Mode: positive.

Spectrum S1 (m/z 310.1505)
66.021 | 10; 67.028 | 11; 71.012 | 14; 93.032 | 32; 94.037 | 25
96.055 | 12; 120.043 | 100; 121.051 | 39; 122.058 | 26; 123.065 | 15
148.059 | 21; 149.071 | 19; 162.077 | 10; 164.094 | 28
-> Tentatively COC1C(CO)OC(n2cnc3c(N(C)C)ncnc32)C1O or a related isomer (C13H19N5O4, [M+H]+). Likely class: Purine nucleosides. Confidence 0.50. RT = 55 s.
Annotated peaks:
m/z 67.028 C3H3N2+
m/z 71.012 C3H3O2+
m/z 96.055 C4H6N3+
m/z 121.051 C5H5N4+ (C8H15NO4 lost)
m/z 148.059 C5H10NO4+ (C8H10N4 lost)
m/z 149.071 C8H9N2O+ (C5H11N3O3 lost)
m/z 164.094 C7H10N5+ (C6H10O4 lost)
Structure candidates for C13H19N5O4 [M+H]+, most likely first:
COC1C(CO)OC(n2cnc3c(N(C)C)ncnc32)C1O, p=0.14
COC1C(O)C(CO)OC1n1cnc2c(N(C)C)ncnc21, p=0.05
COCC1OC(n2cnc3c(N(C)C)ncnc32)C(O)C1O (in silico), p=0.05
not listed, p=0.76

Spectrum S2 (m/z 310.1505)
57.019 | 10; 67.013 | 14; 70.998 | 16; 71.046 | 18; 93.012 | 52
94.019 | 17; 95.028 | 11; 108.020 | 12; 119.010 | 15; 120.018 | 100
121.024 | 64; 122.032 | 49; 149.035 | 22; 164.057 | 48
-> Ion C13H20N5O4+, likely [M+H]+ of C13H19N5O4; structure open. Likely class: Purine nucleosides. A better scan would help confirm this. Confidence 0.92. RT = 55 s.
Annotated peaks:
m/z 108.020 C4H2N3O+
m/z 121.024 C2H5N2O4+ (C11H15N3 lost)
m/z 149.035 C7H5N2O2+ (C6H15N3O2 lost)
Structure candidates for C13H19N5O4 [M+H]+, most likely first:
COC1C(CO)OC(n2cnc3c(N(C)C)ncnc32)C1O, p=0.12
COC1C(O)C(CO)OC1n1cnc2c(N(C)C)ncnc21, p=0.04
COCC1OC(n2cnc3c(N(C)C)ncnc32)C(O)C1O (in silico), p=0.04
not listed, p=0.80

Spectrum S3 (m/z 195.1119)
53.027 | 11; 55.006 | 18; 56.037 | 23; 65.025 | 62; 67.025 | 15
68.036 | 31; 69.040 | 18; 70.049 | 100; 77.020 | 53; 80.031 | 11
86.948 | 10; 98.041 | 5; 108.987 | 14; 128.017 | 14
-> Ion formula probably C10H15N2O2+. A better scan would help confirm this. Much of the strong signal is not assigned to this ion. RT = 52 s

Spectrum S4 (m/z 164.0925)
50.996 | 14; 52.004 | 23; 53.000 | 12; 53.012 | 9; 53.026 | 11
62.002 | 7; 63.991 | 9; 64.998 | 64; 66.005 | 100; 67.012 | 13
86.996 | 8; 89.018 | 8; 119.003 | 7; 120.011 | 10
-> Composition C7H10N5+; not identified further. A better scan would help confirm this. Much of the strong signal is not assigned to this ion. RT = 56 s

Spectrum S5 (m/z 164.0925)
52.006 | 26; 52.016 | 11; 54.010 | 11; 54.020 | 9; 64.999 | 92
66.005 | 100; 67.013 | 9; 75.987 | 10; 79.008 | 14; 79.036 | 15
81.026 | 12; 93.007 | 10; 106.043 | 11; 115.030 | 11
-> Ion formula probably C7H10N5+. A better scan would help confirm this. Much of the strong signal is not assigned to this ion. RT = 56 s

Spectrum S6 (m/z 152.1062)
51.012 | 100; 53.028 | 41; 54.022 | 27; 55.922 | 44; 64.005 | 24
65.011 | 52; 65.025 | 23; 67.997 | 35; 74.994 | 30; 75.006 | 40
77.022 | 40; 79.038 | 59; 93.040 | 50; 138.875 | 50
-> Composition C9H14NO+; not identified further. A better scan would help confirm this. Much of the strong signal is not assigned to this ion. RT = 47 s

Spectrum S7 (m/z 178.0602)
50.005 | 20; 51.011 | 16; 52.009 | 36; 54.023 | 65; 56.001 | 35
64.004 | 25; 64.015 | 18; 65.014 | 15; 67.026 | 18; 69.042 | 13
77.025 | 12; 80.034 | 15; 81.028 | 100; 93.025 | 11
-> Ion formula probably C8H8N3O2+. A better scan would help confirm this. Much of the strong signal is not assigned to this ion. RT = 46 s

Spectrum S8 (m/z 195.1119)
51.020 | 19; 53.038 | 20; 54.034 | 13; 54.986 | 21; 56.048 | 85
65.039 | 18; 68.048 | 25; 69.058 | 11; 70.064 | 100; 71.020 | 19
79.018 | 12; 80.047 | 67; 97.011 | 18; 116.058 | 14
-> Ion formula probably C10H15N2O2+. Confidence 0.75. RT = 52 s.
Annotated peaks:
m/z 53.038 C4H5+ (C6H10N2O2 lost)
m/z 54.034 C3H4N+ (C7H11NO2 lost)
m/z 56.048 C3H6N+ (C7H9NO2 lost)
m/z 65.039 C5H5+ (C5H10N2O2 lost)
m/z 68.048 C4H6N+ (C6H9NO2 lost)
m/z 70.064 C4H8N+ (C6H7NO2 lost)
m/z 79.018 C5H3O+ (C5H12N2O lost)

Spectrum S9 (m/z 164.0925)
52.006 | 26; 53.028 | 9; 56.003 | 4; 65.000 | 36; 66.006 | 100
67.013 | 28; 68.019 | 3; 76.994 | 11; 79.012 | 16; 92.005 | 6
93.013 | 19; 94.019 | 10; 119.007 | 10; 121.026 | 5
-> Ion formula probably C7H10N5+. A better scan would help confirm this. Much of the strong signal is not assigned to this ion. RT = 55 s

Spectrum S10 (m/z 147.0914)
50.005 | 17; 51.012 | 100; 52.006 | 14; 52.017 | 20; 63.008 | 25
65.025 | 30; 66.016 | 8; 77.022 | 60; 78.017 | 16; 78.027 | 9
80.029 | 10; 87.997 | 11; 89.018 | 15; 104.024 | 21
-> Composition C9H11N2+; not identified further. Another ion of the same compound would help confirm this. Much of the strong signal is not assigned to this ion. RT = 56 s

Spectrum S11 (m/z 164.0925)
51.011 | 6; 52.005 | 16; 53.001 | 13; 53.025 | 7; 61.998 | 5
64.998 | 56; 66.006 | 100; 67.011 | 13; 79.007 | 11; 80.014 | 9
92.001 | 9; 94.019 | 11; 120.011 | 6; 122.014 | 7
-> Composition C7H10N5+; not identified further. A better scan would help confirm this. Much of the strong signal is not assigned to this ion. RT = 55 s

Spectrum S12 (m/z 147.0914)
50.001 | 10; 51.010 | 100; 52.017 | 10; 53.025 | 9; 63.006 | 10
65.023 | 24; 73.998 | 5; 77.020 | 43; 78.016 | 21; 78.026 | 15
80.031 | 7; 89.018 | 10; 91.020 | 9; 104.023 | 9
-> Composition C9H11N2+; not identified further. Another ion of the same compound would help confirm this. Much of the strong signal is not assigned to this ion. RT = 56 s

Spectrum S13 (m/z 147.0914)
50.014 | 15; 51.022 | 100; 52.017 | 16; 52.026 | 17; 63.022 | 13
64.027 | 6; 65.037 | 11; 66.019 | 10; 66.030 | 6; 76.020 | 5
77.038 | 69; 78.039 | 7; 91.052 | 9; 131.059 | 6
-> Likely Dimethylbenzimidazole, Cc1cc2nc[nH]c2cc1C (C9H10N2, [M+H]+). Confidence 0.72. RT = 55 s.
Annotated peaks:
m/z 51.022 C4H3+ (C5H8N2 lost)
m/z 52.017 C3H2N+ (C6H9N lost)
m/z 63.022 C5H3+ (C4H8N2 lost)
m/z 65.037 C5H5+ (C4H6N2 lost)
m/z 77.038 C6H5+ phenyl
m/z 131.059 C8H7N2+ (CH4 lost)
Structure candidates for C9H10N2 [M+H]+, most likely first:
Dimethylbenzimidazole, Cc1cc2nc[nH]c2cc1C, p=0.72
not listed, p=0.28

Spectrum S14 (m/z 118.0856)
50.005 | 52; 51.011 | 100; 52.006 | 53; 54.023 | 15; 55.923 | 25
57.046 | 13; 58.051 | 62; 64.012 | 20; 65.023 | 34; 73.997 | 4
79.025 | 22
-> Ion formula probably C5H12NO2+. A better scan would help confirm this. Much of the strong signal is not assigned to this ion. RT = 48 s

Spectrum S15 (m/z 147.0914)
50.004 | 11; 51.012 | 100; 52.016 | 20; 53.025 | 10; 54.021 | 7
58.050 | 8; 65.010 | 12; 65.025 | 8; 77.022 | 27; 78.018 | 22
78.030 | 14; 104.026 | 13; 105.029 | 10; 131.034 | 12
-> Ion formula probably C9H11N2+. Another ion of the same compound would help confirm this. Much of the strong signal is not assigned to this ion. RT = 57 s

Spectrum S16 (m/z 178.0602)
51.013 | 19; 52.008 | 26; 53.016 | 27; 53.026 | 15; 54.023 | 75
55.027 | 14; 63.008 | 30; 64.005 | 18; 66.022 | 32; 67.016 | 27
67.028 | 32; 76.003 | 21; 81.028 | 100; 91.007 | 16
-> Ion formula probably C8H8N3O2+. A better scan would help confirm this. Much of the strong signal is not assigned to this ion. RT = 46 s

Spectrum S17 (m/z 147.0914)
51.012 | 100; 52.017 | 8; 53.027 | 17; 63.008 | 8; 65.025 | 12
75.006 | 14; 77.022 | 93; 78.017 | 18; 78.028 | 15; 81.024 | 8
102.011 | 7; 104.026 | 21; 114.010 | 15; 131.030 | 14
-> Composition C9H11N2+; not identified further. Another ion of the same compound would help confirm this. Much of the strong signal is not assigned to this ion. RT = 55 s

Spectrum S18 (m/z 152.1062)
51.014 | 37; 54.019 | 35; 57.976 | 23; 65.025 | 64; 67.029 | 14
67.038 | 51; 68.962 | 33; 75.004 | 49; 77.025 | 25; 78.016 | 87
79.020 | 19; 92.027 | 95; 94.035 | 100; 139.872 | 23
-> Composition C9H14NO+; not identified further. A better scan would help confirm this. Much of the strong signal is not assigned to this ion. RT = 46 s

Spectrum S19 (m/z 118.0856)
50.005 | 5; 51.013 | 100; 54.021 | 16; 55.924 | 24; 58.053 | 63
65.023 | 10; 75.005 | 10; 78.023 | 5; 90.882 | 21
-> Ion formula probably C5H12NO2+. Much of the strong signal is not assigned to this ion. RT = 49 s

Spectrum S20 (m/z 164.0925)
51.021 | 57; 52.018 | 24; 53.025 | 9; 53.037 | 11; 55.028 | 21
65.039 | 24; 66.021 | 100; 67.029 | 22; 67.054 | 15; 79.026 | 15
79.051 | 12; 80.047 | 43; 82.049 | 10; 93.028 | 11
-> Ion C7H10N5+, likely [M+H]+ of C7H9N5; structure open. Confidence 0.82. RT = 44 s.
Annotated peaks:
m/z 52.018 C3H2N+ (C4H8N4 lost)
m/z 53.037 C4H5+ (C3H5N5 lost)
m/z 55.028 C2H3N2+ (C5H7N3 lost)
m/z 67.029 C3H3N2+ (C4H7N3 lost)

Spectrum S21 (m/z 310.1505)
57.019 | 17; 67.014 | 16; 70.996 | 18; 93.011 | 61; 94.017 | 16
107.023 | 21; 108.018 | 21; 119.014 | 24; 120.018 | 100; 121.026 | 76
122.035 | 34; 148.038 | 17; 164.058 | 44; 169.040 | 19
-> Ion C13H20N5O4+, likely [M+H]+ of C13H19N5O4; structure open. Likely class: Purine nucleosides. A better scan would help confirm this. Confidence 0.92. RT = 57 s.
Annotated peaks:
m/z 107.023 C5H3N2O+
m/z 108.018 C4H2N3O+
m/z 122.035 C5H4N3O+ (C8H16N2O3 lost)
Structure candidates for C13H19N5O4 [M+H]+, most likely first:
COC1C(CO)OC(n2cnc3c(N(C)C)ncnc32)C1O, p=0.12
COC1C(O)C(CO)OC1n1cnc2c(N(C)C)ncnc21, p=0.04
COCC1OC(n2cnc3c(N(C)C)ncnc32)C(O)C1O (in silico), p=0.04
not listed, p=0.80

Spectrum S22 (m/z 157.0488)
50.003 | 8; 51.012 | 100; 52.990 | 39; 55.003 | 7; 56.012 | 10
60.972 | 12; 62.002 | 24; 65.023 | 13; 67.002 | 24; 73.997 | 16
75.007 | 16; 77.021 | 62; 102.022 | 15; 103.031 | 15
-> By mass alone: 75.007 C2H3O3+. Formula: undetermined. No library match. RT = 57 s

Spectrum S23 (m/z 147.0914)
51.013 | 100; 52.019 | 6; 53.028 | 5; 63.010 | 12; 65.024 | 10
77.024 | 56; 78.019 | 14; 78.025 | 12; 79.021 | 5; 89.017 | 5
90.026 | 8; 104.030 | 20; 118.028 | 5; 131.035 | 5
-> Composition C9H11N2+; not identified further. Another ion of the same compound would help confirm this. Much of the strong signal is not assigned to this ion. RT = 53 s

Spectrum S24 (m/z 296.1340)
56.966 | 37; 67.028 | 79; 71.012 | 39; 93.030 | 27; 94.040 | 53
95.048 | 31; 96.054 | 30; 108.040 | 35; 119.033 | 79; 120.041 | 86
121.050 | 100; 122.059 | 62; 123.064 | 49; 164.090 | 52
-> Likely N6,N6-Dimethyladenosine, CN(C)c1ncnc2c1ncn2C1OC(CO)C(O)C1O (C12H17N5O4, [M+H]+). Confidence 0.79. RT = 44 s.
Annotated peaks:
m/z 67.028 C3H3N2+
m/z 71.012 C3H3O2+
m/z 94.040 C4H4N3+
m/z 95.048 C6H7O+
m/z 119.033 C4H7O4+ (C8H11N5 lost)
m/z 122.059 C7H8NO+ (C5H10N4O3 lost)
m/z 123.064 C4H11O4+ (C8H7N5 lost)
m/z 164.090 C6H14NO4+ (C6H4N4 lost)
Structure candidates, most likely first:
N6,N6-Dimethyladenosine, CN(C)c1ncnc2c1ncn2C1OC(CO)C(O)C1O as [M+H]+, p=0.79
CN=c1c2ncn(C3OC(CO)C(O)C3O)c2ncn1C as [M]+, p=0.07
not listed, p=0.14

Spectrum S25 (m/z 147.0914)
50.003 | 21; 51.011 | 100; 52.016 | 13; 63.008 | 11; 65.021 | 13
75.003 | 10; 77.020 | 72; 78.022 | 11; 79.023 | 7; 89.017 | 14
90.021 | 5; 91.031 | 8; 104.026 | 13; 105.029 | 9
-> Composition C9H11N2+; not identified further. Another ion of the same compound would help confirm this. Much of the strong signal is not assigned to this ion. RT = 54 s

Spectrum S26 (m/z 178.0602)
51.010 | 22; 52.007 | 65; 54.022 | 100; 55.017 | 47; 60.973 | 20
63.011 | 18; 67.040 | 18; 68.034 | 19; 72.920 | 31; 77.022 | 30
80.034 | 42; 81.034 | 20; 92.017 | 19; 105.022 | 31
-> Ion formula probably C8H8N3O2+. Confidence 0.54. RT = 48 s.
Annotated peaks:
m/z 55.017 C3H3O+ (C5H5N3O lost)
m/z 81.034 C5H5O+ (C3H3N3O lost)

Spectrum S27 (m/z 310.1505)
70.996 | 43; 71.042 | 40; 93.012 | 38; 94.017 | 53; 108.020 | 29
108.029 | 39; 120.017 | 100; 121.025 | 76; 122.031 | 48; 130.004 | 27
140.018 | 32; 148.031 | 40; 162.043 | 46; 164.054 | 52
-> Ion C13H20N5O4+, likely [M+H]+ of C13H19N5O4; structure open. Likely class: Purine nucleosides. A better scan would help confirm this. Confidence 0.92. RT = 58 s.
Annotated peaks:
m/z 108.020 C4H2N3O+
m/z 121.025 C2H5N2O4+ (C11H15N3 lost)
Structure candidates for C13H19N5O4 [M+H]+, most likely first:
COC1C(CO)OC(n2cnc3c(N(C)C)ncnc32)C1O, p=0.12
COC1C(O)C(CO)OC1n1cnc2c(N(C)C)ncnc21, p=0.04
COCC1OC(n2cnc3c(N(C)C)ncnc32)C(O)C1O (in silico), p=0.04
not listed, p=0.80

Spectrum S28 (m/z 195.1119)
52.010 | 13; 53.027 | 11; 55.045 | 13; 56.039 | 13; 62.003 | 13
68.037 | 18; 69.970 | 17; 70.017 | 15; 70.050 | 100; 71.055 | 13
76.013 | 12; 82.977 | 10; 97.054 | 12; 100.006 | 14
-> Ion formula probably C10H15N2O2+. A better scan would help confirm this. Much of the strong signal is not assigned to this ion. RT = 51 s

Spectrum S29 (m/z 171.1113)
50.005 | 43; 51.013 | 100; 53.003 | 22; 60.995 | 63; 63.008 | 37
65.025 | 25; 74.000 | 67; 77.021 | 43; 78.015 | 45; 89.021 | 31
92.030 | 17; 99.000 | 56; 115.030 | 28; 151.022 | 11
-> Ion formula probably C8H15N2O2+. A better scan would help confirm this. Much of the strong signal is not assigned to this ion. RT = 53 s

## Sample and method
Organism or sample type: Antarctic bacteria
Instrument: Agilent QTOF
Medium: YES
Title: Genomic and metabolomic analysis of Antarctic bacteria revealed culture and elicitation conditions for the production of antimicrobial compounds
Tags: Metabolome, Antarctic, Bacteria
